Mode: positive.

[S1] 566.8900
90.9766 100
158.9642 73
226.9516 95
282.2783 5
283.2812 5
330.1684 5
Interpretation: Reads as inorganic or metal-containing ion. Confidence 0.80. Observed at 10.8 min.

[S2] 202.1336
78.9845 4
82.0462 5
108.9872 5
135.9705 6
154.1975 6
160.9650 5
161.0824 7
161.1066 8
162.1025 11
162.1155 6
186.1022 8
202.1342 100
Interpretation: Best ion formula, uncertain: C12H16N3+. Observed at 10.8 min.

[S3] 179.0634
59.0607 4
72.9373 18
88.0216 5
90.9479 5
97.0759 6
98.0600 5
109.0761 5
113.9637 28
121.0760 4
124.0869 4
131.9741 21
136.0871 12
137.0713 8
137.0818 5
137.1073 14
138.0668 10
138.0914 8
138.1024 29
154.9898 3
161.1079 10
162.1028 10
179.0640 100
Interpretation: Reads as inorganic or metal-containing ion. A better scan would help confirm this. Confidence 0.72. Observed at 11.0 min.

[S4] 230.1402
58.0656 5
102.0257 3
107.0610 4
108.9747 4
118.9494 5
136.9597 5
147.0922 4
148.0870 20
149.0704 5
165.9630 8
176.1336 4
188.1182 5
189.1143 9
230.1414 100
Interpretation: Ion formula C12H16N5+; adduct and structure open. A better scan would help confirm this. Confidence 0.98. Observed at 10.8 min.
Peak assignments: 58.0656 = C3H8N+; 107.0610 = C6H7N2+; 147.0922 = C9H11N2+ loss of C3H5N3; 148.0870 = C8H10N3+ loss of C4H6N2; 149.0704 = C6H7N5+•; 188.1182 = C11H14N3+ loss of CH2N2; 189.1143 = C10H13N4+ loss of C2H3N; 230.1414 = C12H16N5+ (precursor)

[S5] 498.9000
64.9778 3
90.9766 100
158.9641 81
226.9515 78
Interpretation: Likely salt cluster ion: C7H3O10F6Na6+. Confidence 0.96. Observed at 11.0 min.

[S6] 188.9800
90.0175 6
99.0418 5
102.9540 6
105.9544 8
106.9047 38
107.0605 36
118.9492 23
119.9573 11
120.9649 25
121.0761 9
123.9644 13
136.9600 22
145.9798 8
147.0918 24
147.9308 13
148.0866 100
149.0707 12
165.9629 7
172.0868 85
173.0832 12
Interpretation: No formula scored well. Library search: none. Observed at 11.2 min.

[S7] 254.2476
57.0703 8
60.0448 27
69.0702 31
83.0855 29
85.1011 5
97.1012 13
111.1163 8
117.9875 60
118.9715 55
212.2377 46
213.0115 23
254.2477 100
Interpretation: Ion formula C16H32NO+; adduct and structure open. Confidence 0.98. Observed at 11.2 min.
Chance of each structure: N-(3-hydroxytetradecan-2-yl)acetamide, CCCCCCCCCCCC(O)C(C)NC(C)=O as [M+H-H2O]+ 24%; N-[(Z)-tetradec-9-enyl]acetamide, CCCCC=CCCCCCCCCNC(C)=O as [M+H]+ 15%; something else 61%
Peak assignments: 57.0703 = C4H9+; 60.0448 = C2H6NO+; 69.0702 = C5H9+; 83.0855 = C6H11+; 85.1011 = C6H13+; 97.1012 = C7H13+; 111.1163 = C8H15+; 212.2377 = C14H30N+ loss of C2H2O; 254.2477 = C16H32NO+ (precursor)

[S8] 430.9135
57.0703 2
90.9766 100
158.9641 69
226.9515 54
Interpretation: Reads as inorganic or metal-containing ion. Confidence 0.80. Observed at 11.3 min.

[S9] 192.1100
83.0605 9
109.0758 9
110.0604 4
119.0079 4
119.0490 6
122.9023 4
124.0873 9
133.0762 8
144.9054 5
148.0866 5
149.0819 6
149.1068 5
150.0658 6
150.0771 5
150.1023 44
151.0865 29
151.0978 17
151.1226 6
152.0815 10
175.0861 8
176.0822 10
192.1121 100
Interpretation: No formula scored well. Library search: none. Observed at 11.1 min.

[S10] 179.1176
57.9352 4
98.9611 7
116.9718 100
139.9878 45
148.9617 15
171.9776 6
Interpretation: Best ion formula, uncertain: C10H15N2O+. Much of the strong signal is not assigned to this ion. Observed at 10.9 min.

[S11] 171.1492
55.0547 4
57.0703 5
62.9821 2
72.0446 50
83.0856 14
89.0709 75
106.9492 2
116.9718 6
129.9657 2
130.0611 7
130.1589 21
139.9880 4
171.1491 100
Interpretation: [M+H]+ of C9H18N2O; best candidate, uncertain: 3-Cyclohexyl-1,1-dimethylurea, CN(C)C(=O)NC1CCCCC1. Confidence 0.54. Observed at 11.0 min.
Chance of each structure for C9H18N2O [M+H]+: 3-Cyclohexyl-1,1-dimethylurea, CN(C)C(=O)NC1CCCCC1 54%; something else 46%
Peak assignments: 55.0547 = C4H7+; 57.0703 = C4H9+; 72.0446 = C3H6NO+ loss of C6H13N; 83.0856 = C6H11+ loss of C3H8N2O; 89.0709 = C3H9N2O+ loss of C6H10; 171.1491 = C9H19N2O+ (precursor)

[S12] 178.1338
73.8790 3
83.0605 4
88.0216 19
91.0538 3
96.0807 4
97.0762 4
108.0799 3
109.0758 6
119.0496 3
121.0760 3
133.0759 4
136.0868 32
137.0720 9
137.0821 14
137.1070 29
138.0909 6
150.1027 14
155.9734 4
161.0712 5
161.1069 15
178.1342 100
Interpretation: Best ion formula, uncertain: C10H16N3+. Confidence 0.78. Observed at 11.1 min.
Peak assignments: 83.0605 = C4H7N2+ loss of C6H9N; 91.0538 = C7H7+ loss of C3H9N3; 96.0807 = C6H10N+ loss of C4H6N2; 97.0762 = C5H9N2+ loss of C5H7N; 108.0799 = C7H10N+ loss of C3H6N2; 109.0758 = C6H9N2+ loss of C4H7N; 121.0760 = C7H9N2+ loss of C3H7N; 133.0759 = C8H9N2+ loss of C2H7N; 136.0868 = C7H10N3+ loss of C3H6; 137.1070 = C8H13N2+ loss of C2H3N; 150.1027 = C8H12N3+ loss of C2H4; 161.1069 = C10H13N2+ loss of NH3; 178.1342 = C10H16N3+ (precursor)

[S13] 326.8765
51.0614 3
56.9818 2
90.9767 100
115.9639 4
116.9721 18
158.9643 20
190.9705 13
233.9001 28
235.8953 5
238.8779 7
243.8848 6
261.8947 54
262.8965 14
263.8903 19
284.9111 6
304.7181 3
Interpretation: Reads as inorganic or metal-containing ion. Confidence 0.80. Observed at 11.1 min.

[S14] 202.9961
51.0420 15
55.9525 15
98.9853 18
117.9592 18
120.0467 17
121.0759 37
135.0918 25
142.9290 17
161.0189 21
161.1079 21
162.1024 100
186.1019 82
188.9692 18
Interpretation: No formula scored well. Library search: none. Observed at 11.0 min.

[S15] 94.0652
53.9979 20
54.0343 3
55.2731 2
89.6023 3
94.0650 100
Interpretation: Ion C6H8N+, likely [M+H]+ of C6H7N; structure open. Observed at 11.3 min.

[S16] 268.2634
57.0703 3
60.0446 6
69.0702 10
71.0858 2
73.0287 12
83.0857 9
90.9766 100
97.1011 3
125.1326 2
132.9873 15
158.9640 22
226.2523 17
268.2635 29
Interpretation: Best ion formula, uncertain: C17H34NO+. This spectrum alone may not be enough to confirm it. Much of the strong signal is not assigned to this ion. Observed at 10.9 min.

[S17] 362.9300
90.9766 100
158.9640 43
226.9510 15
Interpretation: Likely salt cluster ion: C2H9O10SNa6+. Confidence 0.97. Observed at 11.2 min.

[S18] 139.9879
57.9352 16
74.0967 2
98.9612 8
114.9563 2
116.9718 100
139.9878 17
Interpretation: Likely nickel adduct ion: NiC4H6N2+. Confidence 0.60. Observed at 11.1 min.

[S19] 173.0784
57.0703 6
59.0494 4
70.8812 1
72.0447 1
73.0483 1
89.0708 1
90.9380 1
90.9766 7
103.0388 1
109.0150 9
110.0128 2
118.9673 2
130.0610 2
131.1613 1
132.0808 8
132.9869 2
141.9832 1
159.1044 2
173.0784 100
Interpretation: Best ion formula, uncertain: C6H14NaO4+. Observed at 11.0 min.

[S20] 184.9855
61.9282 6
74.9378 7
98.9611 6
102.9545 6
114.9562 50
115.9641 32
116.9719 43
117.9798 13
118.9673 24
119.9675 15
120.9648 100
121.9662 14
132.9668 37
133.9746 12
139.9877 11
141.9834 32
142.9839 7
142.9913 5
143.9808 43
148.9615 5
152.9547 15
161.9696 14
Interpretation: Reads as inorganic or metal-containing ion. Confidence 0.80. Observed at 11.2 min.

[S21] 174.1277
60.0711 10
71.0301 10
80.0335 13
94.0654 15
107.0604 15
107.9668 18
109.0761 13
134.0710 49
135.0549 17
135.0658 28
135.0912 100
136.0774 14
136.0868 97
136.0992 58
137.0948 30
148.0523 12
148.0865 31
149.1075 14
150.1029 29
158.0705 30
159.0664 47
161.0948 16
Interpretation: Best ion formula, uncertain: C12H16N+. A better scan would help confirm this. Much of the strong signal is not assigned to this ion. Observed at 11.0 min.

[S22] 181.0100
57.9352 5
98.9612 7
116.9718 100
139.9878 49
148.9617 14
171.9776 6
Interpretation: Reads as inorganic or metal-containing ion. Confidence 0.80. Observed at 11.0 min.

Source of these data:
Source given for the study: food fermentation metagenome
MS platform: Q Exactive
Preparation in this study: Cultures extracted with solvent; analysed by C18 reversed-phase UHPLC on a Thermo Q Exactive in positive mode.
Method: C18 RP-UHPLC positive, Q Exactive
Project: cheese cultures - Jan 2018
